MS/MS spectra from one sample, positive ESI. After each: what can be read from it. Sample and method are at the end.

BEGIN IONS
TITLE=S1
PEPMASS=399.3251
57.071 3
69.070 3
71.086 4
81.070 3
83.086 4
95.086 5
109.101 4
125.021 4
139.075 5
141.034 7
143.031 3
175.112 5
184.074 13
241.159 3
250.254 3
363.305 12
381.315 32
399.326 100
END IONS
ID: Mass differences fit H2O to 381.315, 2 H2O to 363.305. Fragments with one fitting formula: 109.101 C8H13+, 95.086 C7H11+, 83.086 C6H11+, 81.070 C6H9+, 71.086 C5H11+, 69.070 C5H9+, 57.071 C4H9+. tR 1038 s.

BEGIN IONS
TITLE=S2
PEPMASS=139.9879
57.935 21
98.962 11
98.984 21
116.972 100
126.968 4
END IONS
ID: Likely inorganic or metal-containing ion. (p = 0.80). tR 1038 s.

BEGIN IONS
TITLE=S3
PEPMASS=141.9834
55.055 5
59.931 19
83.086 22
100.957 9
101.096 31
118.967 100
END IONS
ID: Likely inorganic or metal-containing ion. (p = 0.80). tR 1041 s.

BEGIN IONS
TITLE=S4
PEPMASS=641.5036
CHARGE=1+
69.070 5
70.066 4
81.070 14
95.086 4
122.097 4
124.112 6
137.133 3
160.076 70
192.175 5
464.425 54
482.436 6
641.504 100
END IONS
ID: Candidate ion formulas, none certain: C43H65N2O2+, score 0.48. Fragments with one fitting formula: 124.112 C8H14N+, 122.097 C8H12N+, 95.086 C7H11+, 81.070 C6H9+, 70.066 C4H8N+, 69.070 C5H9+. tR 1050 s.

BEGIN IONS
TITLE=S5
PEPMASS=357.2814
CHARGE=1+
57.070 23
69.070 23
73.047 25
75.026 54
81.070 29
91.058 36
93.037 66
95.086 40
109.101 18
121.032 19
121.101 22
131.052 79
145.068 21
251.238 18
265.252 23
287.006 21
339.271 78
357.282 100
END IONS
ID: Candidate ion formulas, none certain: C21H41O2S+, score 0.35. Mass differences fit H2O to 339.271. Fragments with one fitting formula: 121.101 C9H13+, 109.101 C8H13+, 95.086 C7H11+, 81.070 C6H9+, 69.070 C5H9+, 57.070 C4H9+. tR 1050 s.

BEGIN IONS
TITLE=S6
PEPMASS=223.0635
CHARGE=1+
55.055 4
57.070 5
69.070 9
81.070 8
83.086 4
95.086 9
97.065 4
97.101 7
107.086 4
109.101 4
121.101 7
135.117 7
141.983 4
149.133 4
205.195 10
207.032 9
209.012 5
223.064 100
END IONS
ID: Fragments with one fitting formula: 107.086 C8H11+, 97.101 C7H13+, 97.065 C6H9O+, 95.086 C7H11+, 83.086 C6H11+, 81.070 C6H9+, 69.070 C5H9+, 57.070 C4H9+, 55.055 C4H7+. tR 1051 s.

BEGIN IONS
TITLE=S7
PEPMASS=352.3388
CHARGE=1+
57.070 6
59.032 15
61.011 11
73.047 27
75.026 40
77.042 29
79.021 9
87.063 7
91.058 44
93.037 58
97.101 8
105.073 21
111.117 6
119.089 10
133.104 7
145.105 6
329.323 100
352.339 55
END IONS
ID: Fragments with one fitting formula: 111.117 C8H15+, 97.101 C7H13+, 57.070 C4H9+. tR 1051 s.

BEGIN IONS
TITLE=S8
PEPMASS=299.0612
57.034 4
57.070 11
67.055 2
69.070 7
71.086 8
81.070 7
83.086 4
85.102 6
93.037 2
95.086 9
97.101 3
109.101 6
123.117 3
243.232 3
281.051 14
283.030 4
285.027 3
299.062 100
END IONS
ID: Mass differences fit H2O to 281.051. Fragments with one fitting formula: 97.101 C7H13+, 95.086 C7H11+, 85.102 C6H13+, 83.086 C6H11+, 81.070 C6H9+, 71.086 C5H11+, 69.070 C5H9+, 67.055 C5H7+, 57.070 C4H9+, 57.034 C3H5O+. tR 1052 s.

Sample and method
Organism: Caenorhabditis elegans
Instrument: Q Exactive HF
Run details: method: positive mode, MS2 top10; strain: N2 (wild type); material: worm body (endo-metabolome); genotype: wild type
Dataset: Serotonin biosynthesis and metabolism in C. elegans
